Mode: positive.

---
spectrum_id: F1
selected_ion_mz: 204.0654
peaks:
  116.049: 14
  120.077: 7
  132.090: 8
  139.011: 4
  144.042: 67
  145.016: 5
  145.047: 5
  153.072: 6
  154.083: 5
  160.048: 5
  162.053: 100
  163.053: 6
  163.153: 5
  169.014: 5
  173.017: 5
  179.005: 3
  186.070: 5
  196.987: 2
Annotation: Tentative composition C11H10NO3+. This scan alone may not settle the call. Much of the strong signal is not assigned to this ion. RT = 170 s

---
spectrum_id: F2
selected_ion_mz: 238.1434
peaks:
  105.073: 2
  108.080: 3
  109.064: 17  # C7H9O+
  109.085: 4
  121.094: 3
  136.111: 21  # C9H14N+
  148.071: 9
  149.080: 2
  150.128: 6  # C10H16N+ loss of C3H4O3
  162.089: 3
  178.123: 100  # C11H16NO+ loss of C2H4O2
  179.123: 14
  238.145: 10  # C13H20NO3+ (precursor)
Annotation: Likely formula C13H19NO3 ([M+H]+, ion C13H20NO3+). This scan alone may not settle the call. RT = 281 s

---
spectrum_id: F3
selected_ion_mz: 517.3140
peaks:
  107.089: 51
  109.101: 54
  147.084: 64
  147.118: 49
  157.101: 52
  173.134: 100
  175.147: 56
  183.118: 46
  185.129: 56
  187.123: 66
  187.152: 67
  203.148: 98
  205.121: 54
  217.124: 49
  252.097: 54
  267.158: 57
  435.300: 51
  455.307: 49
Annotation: Tentative composition C30H45O7+. RT = 231 s

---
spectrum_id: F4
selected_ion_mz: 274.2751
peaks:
  102.089: 4
  103.094: 2
  106.087: 8  # C4H12NO2+
  131.090: 2
  137.042: 1
  147.054: 2
  169.093: 1
  189.087: 2
  212.233: 4
  213.865: 1
  230.248: 2  # C14H32NO+ loss of C2H4O
  231.251: 1
  243.140: 1
  256.264: 28  # C16H34NO+ loss of H2O
  257.242: 2
  257.261: 2
  259.138: 2
  274.275: 100  # C16H36NO2+ (precursor)
Annotation: Likely formula C16H35NO2 ([M+H]+, ion C16H36NO2+). This scan alone may not settle the call. RT = 295 s.
Ranked candidates for C16H35NO2 [M+H]+: Lauryldiethanolamine, CCCCCCCCCCCCN(CCO)CCO: 24%; none of these: 76%

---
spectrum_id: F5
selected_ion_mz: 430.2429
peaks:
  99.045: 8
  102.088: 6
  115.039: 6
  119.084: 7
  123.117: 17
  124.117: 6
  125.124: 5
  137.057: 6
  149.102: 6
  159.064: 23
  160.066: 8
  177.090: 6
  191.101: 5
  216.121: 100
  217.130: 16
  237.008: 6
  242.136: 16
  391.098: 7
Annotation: Tentative composition C21H36NO8+. Much of the strong signal is not assigned to this ion. RT = 197 s

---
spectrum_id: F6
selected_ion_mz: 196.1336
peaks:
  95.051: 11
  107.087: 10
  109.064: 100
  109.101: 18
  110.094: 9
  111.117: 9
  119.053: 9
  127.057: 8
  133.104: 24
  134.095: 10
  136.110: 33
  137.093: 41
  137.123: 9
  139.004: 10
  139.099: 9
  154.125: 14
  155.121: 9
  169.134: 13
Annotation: Composition C11H18NO2+; not identified further. Much of the strong signal is not assigned to this ion. RT = 182 s

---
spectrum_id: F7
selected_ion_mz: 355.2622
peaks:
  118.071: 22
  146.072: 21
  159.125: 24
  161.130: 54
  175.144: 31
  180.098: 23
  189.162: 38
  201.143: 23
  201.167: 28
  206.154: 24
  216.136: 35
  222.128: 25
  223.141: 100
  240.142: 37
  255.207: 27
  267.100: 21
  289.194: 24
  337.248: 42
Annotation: Formula: undetermined. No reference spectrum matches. RT = 293 s

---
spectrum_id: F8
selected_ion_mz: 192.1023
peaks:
  99.026: 3
  106.066: 5  # C7H8N+ loss of C4H6O2
  107.073: 11
  108.079: 11
  120.076: 2
  121.064: 2  # C8H9O+ loss of C3H5NO
  132.081: 5  # C9H10N+ loss of C2H4O2
  134.060: 14  # C8H8NO+ loss of C3H6O
  135.070: 3
  143.072: 3
  148.109: 3
  149.084: 27
  150.052: 3
  150.091: 49  # C9H12NO+ loss of C2H2O
  151.097: 6
  174.085: 4
  181.074: 8
  192.101: 100  # C11H14NO2+ (precursor)
Annotation: Composition C11H14NO2+; not identified further. This scan alone may not settle the call. RT = 143 s

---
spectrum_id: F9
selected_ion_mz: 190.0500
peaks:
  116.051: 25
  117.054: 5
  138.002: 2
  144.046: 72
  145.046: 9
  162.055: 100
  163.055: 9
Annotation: Neutral losses: CO to 162.055, CH2O2 to 144.046, C2H2O3 to 116.051. Formula: undetermined. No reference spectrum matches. RT = 71 s

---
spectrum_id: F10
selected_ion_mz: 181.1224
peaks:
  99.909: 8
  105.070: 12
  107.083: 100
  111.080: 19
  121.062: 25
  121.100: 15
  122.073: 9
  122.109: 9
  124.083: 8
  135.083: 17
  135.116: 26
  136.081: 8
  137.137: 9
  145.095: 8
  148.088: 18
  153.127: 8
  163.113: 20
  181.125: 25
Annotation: Likely formula C11H16O2 ([M+H]+, ion C11H17O2+). Much of the strong signal is not assigned to this ion. RT = 266 s

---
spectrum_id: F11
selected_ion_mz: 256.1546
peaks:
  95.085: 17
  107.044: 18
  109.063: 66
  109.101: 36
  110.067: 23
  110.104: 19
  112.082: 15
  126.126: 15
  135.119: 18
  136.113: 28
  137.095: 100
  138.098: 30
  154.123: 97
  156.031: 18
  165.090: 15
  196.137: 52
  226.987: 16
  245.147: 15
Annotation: Tentative composition C13H22NO4+. Much of the strong signal is not assigned to this ion. RT = 207 s

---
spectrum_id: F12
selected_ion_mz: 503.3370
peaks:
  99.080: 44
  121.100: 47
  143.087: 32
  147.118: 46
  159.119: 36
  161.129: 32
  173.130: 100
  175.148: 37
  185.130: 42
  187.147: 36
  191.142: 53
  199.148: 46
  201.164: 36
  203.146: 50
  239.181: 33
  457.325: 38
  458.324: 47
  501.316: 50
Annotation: Tentative composition C30H47O6+. Much of the strong signal is not assigned to this ion. RT = 280 s

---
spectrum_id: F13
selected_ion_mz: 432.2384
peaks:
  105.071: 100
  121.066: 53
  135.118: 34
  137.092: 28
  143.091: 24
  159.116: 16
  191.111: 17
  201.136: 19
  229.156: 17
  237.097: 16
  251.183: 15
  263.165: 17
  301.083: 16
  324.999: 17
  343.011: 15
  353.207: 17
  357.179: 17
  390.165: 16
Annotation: Composition C24H34NO6+; not identified further. This scan alone may not settle the call. Much of the strong signal is not assigned to this ion. RT = 299 s

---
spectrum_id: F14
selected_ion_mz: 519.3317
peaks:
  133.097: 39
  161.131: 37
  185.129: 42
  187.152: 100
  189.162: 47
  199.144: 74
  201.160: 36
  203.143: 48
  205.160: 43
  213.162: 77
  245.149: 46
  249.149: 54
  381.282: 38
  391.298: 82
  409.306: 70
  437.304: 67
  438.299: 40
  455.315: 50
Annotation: Composition C30H47O7+; not identified further. RT = 290 s

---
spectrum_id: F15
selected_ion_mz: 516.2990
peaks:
  119.084: 37  # C9H11+
  126.024: 37
  133.100: 40  # C10H13+
  145.102: 38  # C11H13+
  157.100: 37  # C12H13+
  159.120: 36  # C9H19S+
  161.135: 36  # C9H21S+
  173.132: 49  # C13H17+
  175.114: 31  # C9H19OS+
  185.133: 33  # C14H17+
  187.143: 81
  198.102: 34
  205.122: 35  # C13H17O2+
  205.158: 41  # C14H21O+
  208.065: 100  # C7H14NO4S+
  219.134: 37
  249.146: 36  # C15H21O3+
  301.194: 40
Annotation: Tentative composition C26H46NO7S+. Likely class: Steroids and steroid derivatives. RT = 251 s

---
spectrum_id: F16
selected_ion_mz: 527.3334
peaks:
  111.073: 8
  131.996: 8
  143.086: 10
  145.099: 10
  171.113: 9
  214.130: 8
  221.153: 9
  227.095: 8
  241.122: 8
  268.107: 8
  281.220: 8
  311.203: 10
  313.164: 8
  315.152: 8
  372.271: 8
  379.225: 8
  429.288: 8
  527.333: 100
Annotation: Tentative composition C30H48NaO6+. Another ion of the same compound would help confirm this. RT = 277 s

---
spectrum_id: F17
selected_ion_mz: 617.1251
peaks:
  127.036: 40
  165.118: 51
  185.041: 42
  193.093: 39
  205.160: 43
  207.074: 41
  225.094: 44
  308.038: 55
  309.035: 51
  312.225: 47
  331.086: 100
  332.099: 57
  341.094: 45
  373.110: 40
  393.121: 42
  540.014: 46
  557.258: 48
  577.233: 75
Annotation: Tentative composition C30H26NaO13+. RT = 234 s

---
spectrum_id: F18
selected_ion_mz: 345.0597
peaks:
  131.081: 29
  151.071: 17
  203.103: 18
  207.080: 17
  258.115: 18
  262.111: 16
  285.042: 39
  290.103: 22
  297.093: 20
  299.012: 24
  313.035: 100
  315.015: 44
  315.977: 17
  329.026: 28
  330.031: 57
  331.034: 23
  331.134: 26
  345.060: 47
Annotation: Tentative composition C17H13O8+. Much of the strong signal is not assigned to this ion. RT = 269 s

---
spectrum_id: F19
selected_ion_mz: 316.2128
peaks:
  102.092: 100  # C5H12NO+
  109.100: 14  # C8H13+
  115.035: 7
  124.120: 11
  135.049: 9
  156.956: 11
  190.097: 10
  193.054: 10
  203.073: 10
  208.057: 14
  211.146: 9
  214.925: 13
  238.008: 7
  242.080: 9
  245.084: 7
  257.057: 6
  273.085: 9
  279.084: 9
Annotation: Tentative composition C16H30NO5+. This scan alone may not settle the call. RT = 139 s

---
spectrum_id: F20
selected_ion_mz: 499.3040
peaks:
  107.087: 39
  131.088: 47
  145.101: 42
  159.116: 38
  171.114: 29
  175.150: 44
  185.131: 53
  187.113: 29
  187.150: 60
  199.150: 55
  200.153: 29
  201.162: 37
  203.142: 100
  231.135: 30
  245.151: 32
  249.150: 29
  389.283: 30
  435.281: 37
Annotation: By mass alone: 145.101 C11H13+. Formula: undetermined. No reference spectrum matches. RT = 265 s

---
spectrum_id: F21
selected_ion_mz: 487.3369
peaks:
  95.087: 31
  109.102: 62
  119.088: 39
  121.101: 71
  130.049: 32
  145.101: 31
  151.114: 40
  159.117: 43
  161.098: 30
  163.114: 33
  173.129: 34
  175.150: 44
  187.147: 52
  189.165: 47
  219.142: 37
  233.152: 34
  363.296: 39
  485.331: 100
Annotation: Tentative composition C30H47O5+. This scan alone may not settle the call. Much of the strong signal is not assigned to this ion. RT = 298 s

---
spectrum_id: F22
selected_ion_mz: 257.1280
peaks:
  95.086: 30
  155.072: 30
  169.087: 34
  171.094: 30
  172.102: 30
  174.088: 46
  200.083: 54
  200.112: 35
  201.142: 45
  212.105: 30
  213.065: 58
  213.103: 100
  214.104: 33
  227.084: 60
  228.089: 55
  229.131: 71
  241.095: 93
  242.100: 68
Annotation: Composition C15H17N2O2+; not identified further. Much of the strong signal is not assigned to this ion. RT = 256 s

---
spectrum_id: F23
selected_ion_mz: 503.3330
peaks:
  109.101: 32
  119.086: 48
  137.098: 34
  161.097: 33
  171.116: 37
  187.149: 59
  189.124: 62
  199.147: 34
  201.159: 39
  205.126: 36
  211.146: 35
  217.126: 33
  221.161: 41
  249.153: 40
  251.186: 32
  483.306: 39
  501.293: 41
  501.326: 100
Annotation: Tentative composition C30H47O6+. This scan alone may not settle the call. RT = 257 s

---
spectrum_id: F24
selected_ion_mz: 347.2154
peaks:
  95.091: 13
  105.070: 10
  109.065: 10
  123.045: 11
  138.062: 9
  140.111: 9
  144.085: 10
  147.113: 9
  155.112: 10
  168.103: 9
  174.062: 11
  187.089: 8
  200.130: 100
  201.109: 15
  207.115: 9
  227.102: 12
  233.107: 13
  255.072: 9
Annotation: By mass alone: 123.045 C7H7O2+, 105.070 C8H9+. Formula: undetermined. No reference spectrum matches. RT = 217 s

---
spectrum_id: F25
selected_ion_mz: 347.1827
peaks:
  97.066: 18
  124.125: 25
  161.060: 44  # C10H9O2+
  169.101: 26  # C13H13+
  171.067: 23
  183.003: 26
  188.084: 22
  201.091: 100  # C13H13O2+
  209.086: 22
  213.091: 28  # C14H13O2+
  227.107: 44  # C15H15O2+
  249.126: 23  # C18H17O+ loss of C2H10O4
  258.088: 18
  265.152: 31
  283.174: 41
  329.176: 36  # C20H25O4+ loss of H2O
  330.179: 21
  347.185: 24  # C20H27O5+ (precursor)
Annotation: Tentative composition C20H27O5+. RT = 241 s

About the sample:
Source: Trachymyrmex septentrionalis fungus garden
Mass spectrometer: maXis
Latitude and longitude as deposited: 39.87 N, 74.52 W
Method: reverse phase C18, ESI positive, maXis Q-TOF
Extract: dichloromethane-methanol 2:1
Material: fungus garden
Data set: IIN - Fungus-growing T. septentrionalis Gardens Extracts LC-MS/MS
